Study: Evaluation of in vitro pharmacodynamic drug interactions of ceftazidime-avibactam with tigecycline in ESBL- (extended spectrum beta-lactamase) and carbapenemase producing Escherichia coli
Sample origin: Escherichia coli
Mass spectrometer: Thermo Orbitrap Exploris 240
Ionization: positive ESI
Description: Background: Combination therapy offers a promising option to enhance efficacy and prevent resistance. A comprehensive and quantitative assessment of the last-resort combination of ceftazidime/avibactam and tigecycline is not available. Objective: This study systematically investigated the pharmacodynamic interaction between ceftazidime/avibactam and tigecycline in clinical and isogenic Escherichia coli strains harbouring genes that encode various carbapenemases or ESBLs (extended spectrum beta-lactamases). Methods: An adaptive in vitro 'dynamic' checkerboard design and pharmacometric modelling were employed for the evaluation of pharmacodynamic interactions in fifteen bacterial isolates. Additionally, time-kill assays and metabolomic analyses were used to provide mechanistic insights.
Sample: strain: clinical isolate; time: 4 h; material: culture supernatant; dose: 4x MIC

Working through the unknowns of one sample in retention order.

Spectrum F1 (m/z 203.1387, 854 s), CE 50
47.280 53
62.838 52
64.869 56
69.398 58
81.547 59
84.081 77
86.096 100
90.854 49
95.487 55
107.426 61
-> Ion formula C9H19N2O3+; adduct and structure open. A better scan would help confirm this. Some main peaks are unassigned, so the spectrum may be mixed.

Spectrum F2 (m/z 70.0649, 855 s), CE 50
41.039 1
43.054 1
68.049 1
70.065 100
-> Ion formula C4H8N+; adduct and structure open. (p = 0.99).
Assigned peaks: 41.039 = C3H5+ loss of CH3N; 43.054 = C3H7+ loss of HCN; 70.065 = C4H8N+ precursor

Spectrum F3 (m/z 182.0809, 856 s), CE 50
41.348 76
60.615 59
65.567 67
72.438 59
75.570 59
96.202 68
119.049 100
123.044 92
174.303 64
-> Ion formula C9H12NO3+; adduct and structure open. A better scan would help confirm this. Some main peaks are unassigned, so the spectrum may be mixed.

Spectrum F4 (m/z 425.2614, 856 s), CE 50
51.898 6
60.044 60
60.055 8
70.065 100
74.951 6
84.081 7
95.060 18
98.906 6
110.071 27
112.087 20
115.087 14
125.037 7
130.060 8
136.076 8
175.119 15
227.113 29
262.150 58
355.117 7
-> By mass alone: 112.087 C5H10N3+, 110.071 C5H8N3+, 95.060 C5H7N2+, 84.081 C5H10N+, 70.065 C4H8N+, 60.044 C2H6NO+. Possible markers: 110.071 (histidine immonium), 70.065 (proline immonium). Tentative formulas, best first: C18H33N8O4+ (71% of fragment height). The spectrum may be mixed.

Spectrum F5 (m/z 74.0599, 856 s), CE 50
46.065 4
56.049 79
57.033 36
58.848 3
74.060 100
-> Ion formula C3H8NO+; adduct and structure open. May be an in-source fragment. (p = 1.00).
Assigned peaks: 46.065 = C2H8N+ loss of CO; 56.049 = C3H6N+ loss of H2O; 57.033 = C3H5O+ loss of NH3; 74.060 = C3H8NO+ precursor

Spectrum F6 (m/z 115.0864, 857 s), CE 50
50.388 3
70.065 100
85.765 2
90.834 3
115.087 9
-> Ion formula C5H11N2O+; adduct and structure open. Likely class: Carboxylic acids and derivatives. A better scan would help confirm this. (p = 0.98).
Possible structures (probability): 0.30 Ornithine, NCCCC(N)C(=O)O as [M+H-H2O]+; 0.07 prolinamide, NC(=O)C1CCCN1 as [M+H]+; 0.04 3-aminopiperidin-2-one, NC1CCCNC1=O as [M+H]+; 0.59 other
Assigned peaks: 70.065 = C4H8N+ loss of CH3NO; 115.087 = C5H11N2O+ precursor

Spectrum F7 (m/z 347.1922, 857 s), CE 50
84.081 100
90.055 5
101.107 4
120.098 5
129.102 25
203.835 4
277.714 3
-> Ion C14H27N4O6+, likely [M+H]+ of C14H26N4O6; structure open. (p = 0.97).
Possible structures for C14H26N4O6 [M+H]+ (probability): 0.27 Lys-Glu-Ala, CC(NC(=O)C(CCC(=O)O)NC(=O)C(N)CCCCN)C(=O)O; 0.06 Glu-Lys-Ala, CC(NC(=O)C(CCCCN)NC(=O)C(N)CCC(=O)O)C(=O)O; 0.67 other
Assigned peaks: 84.081 = C5H10N+; 90.055 = C3H8NO2+; 101.107 = C5H13N2+; 129.102 = C6H13N2O+

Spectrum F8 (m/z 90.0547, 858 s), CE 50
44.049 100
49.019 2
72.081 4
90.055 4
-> Ion C3H8NO2+, likely [M+H]+ of C3H7NO2; structure open. (p = 0.76).
Possible structures for C3H7NO2 [M+H]+ (probability): 0.30 Alanine, CC(N)C(=O)O; 0.70 other
Assigned peaks: 44.049 = C2H6N+ loss of CH2O2; 90.055 = C3H8NO2+ precursor

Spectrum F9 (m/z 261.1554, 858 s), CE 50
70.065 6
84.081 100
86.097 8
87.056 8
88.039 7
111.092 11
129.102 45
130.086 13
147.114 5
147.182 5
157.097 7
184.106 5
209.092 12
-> Tentatively Asparaginyl-Lysine, NCCCCC(NC(=O)C(N)CC(N)=O)C(=O)O or a related isomer (C10H20N4O4, [M+H]+). Likely class: Carboxylic acids and derivatives. (p = 0.66).
Possible structures for C10H20N4O4 [M+H]+ (probability): 0.66 Asparaginyl-Lysine, NCCCCC(NC(=O)C(N)CC(N)=O)C(=O)O; 0.34 other
Assigned peaks: 70.065 = C4H8N+ loss of C6H13N3O4; 84.081 = C5H10N+ loss of C5H11N3O4; 86.097 = C5H12N+ loss of C5H9N3O4; 87.056 = C3H7N2O+ loss of C7H14N2O3; 88.039 = C3H6NO2+ loss of C7H15N3O2; 111.092 = C6H11N2+ loss of C4H10N2O4; 129.102 = C6H13N2O+ loss of C4H8N2O3; 130.086 = C6H12NO2+ loss of C4H9N3O2; 157.097 = C7H13N2O2+ loss of C3H8N2O2

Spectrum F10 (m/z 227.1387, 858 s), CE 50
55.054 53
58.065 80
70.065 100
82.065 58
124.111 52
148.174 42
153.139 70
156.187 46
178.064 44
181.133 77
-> Ion C11H19N2O3+, likely [M+H]+ of C11H18N2O3; structure open. Likely class: Carboxylic acids and derivatives. (p = 0.75).
Assigned peaks: 55.054 = C4H7+ loss of C7H12N2O3; 58.065 = C3H8N+ loss of C8H11NO3; 70.065 = C4H8N+ loss of C7H11NO3; 82.065 = C5H8N+ loss of C6H11NO3; 124.111 = C8H14N+ loss of C3H5NO3; 153.139 = C9H17N2+ loss of C2H2O3; 181.133 = C10H17N2O+ loss of CH2O2

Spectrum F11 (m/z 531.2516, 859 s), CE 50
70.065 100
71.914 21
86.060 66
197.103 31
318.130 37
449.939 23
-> Ion C20H35N8O9+, likely [M+H]+ of C20H34N8O9; structure open. A better scan would help confirm this. (p = 0.92).
Assigned peaks: 70.065 = C4H8N+; 86.060 = C4H8NO+; 197.103 = C8H13N4O2+

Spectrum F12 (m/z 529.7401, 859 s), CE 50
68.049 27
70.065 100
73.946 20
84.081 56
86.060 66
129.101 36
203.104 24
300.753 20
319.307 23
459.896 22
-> By mass alone: 86.060 C4H8NO+, 84.081 C5H10N+, 70.065 C4H8N+, 68.049 C4H6N+. Possible markers: 84.081 (lysine or pipecolate immonium), 70.065 (proline immonium).

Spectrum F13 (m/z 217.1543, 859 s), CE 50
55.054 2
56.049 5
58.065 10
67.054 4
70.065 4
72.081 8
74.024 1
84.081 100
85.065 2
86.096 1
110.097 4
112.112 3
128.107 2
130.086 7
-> Tentatively N2-acetyl,N6,N6-dimethyllysine, CC(=O)NC(CCCCN(C)C)C(=O)O (C10H20N2O3, [M+H]+). Likely class: Carboxylic acids and derivatives. (p = 0.67) The spectrum may be mixed.
Possible structures for C10H20N2O3 [M+H]+ (probability): 0.67 N2-acetyl,N6,N6-dimethyllysine, CC(=O)NC(CCCCN(C)C)C(=O)O; 0.33 other
Assigned peaks: 56.049 = C3H6N+ loss of C7H15NO3; 58.065 = C3H8N+ loss of C7H13NO3; 70.065 = C4H8N+ loss of C6H13NO3; 72.081 = C4H10N+ loss of C6H11NO3; 84.081 = C5H10N+ loss of C5H11NO3; 130.086 = C6H12NO2+ loss of C4H9NO

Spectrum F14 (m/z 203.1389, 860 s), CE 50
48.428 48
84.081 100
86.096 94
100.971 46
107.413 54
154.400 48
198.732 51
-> Ion formula C9H19N2O3+; adduct and structure open. Some main peaks are unassigned, so the spectrum may be mixed.

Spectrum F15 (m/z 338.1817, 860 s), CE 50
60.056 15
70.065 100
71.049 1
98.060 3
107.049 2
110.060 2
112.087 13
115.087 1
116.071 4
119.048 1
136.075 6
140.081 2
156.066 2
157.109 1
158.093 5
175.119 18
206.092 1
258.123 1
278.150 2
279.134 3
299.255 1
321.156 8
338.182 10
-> Tentatively Arginyltyrosine, N=C(N)NCCCC(N)C(=O)NC(Cc1ccc(O)cc1)C(=O)O or a related isomer (C15H23N5O4, [M+H]+). Likely class: Carboxylic acids and derivatives. (p = 0.51).
Possible structures for C15H23N5O4 [M+H]+ (probability): 0.13 Arginyltyrosine, N=C(N)NCCCC(N)C(=O)NC(Cc1ccc(O)cc1)C(=O)O; 0.10 Kyotorphin, N=C(N)NCCCC(NC(=O)C(N)Cc1ccc(O)cc1)C(=O)O; 0.77 other
Assigned peaks: 70.065 = C4H8N+; 112.087 = C5H10N3+; 116.071 = C5H10NO2+; 136.075 = C8H10NO+; 158.093 = C6H12N3O2+ loss of C9H12N2O2; 175.119 = C6H15N4O2+ loss of C9H9NO2; 321.156 = C15H21N4O4+ loss of NH3; 338.182 = C15H24N5O4+ precursor

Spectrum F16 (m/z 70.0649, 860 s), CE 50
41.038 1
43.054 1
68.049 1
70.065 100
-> Ion formula C4H8N+; adduct and structure open. (p = 0.99).
Assigned peaks: 41.038 = C3H5+ loss of CH3N; 43.054 = C3H7+ loss of HCN; 70.065 = C4H8N+ precursor

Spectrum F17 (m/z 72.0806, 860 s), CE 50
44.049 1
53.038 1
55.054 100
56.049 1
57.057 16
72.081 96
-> Ion formula C4H10N+; adduct and structure open. May be an in-source fragment. (p = 1.00).
Assigned peaks: 55.054 = C4H7+ loss of NH3; 72.081 = C4H10N+ precursor

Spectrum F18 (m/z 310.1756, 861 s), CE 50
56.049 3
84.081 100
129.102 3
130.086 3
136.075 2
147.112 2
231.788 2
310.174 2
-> Tentatively H-Lys-Tyr-OH, NCCCCC(N)C(=O)NC(Cc1ccc(O)cc1)C(=O)O or a related isomer (C15H23N3O4, [M+H]+). Likely class: Carboxylic acids and derivatives. (p = 0.52).
Possible structures for C15H23N3O4 [M+H]+ (probability): 0.29 H-Lys-Tyr-OH, NCCCCC(N)C(=O)NC(Cc1ccc(O)cc1)C(=O)O; 0.07 tyrosyllysine, NCCCCC(NC(=O)C(N)Cc1ccc(O)cc1)C(=O)O; 0.64 other
Assigned peaks: 84.081 = C5H10N+; 310.174 = C15H24N3O4+ precursor

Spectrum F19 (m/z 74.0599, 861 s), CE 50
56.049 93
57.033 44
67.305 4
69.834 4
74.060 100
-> Ion formula C3H8NO+; adduct and structure open. May be an in-source fragment. (p = 1.00).
Assigned peaks: 56.049 = C3H6N+ loss of H2O; 57.033 = C3H5O+ loss of NH3; 74.060 = C3H8NO+ precursor
